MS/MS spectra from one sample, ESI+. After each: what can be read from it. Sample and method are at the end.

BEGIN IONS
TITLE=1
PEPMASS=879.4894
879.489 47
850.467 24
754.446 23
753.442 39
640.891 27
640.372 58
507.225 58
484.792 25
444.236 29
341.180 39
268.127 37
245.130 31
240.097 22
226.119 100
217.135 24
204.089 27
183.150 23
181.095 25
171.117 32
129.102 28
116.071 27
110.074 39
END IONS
By mass alone: 171.117 C13H15+, 129.102 C6H13N2O+, 116.071 C5H10NO2+. Eluted at 268 s.

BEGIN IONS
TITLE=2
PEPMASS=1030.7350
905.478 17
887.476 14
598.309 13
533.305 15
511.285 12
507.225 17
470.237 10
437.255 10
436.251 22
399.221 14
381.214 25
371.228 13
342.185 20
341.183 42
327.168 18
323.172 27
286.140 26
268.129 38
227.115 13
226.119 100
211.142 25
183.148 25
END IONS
No annotation. Eluted at 316 s.

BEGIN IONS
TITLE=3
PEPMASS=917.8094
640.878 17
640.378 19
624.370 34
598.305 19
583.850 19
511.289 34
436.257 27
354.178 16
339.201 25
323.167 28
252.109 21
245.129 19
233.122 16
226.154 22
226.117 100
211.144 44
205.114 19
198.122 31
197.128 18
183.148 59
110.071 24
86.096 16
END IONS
By mass alone: 110.071 C5H8N3+, 86.096 C5H12N+. Possible markers: 110.071 (histidine immonium), 86.096 (leucine or isoleucine immonium). Eluted at 331 s.

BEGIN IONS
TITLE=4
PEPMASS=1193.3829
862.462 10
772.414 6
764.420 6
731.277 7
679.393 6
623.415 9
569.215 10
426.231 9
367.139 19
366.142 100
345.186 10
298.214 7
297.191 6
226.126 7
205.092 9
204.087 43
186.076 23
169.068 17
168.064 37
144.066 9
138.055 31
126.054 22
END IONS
By mass alone: 144.066 C6H10NO3+, 138.055 C7H8NO2+. Eluted at 264 s.

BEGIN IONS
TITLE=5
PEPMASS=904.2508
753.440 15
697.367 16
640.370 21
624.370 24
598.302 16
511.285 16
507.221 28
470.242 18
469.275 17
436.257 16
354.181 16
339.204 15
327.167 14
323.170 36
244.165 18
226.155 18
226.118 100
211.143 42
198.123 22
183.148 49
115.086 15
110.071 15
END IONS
By mass alone: 115.086 C5H11N2O+, 110.071 C5H8N3+. Possible markers: 110.071 (histidine immonium). Eluted at 300 s.

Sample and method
Species: Homo sapiens
MS platform: maXis
Run details: extract: methanol-water (4:1); clinical group: healthy; material: breast milk; method: positive ESI, C18 RP-UPLC, maXis Impact, 5 uL injection
Accession: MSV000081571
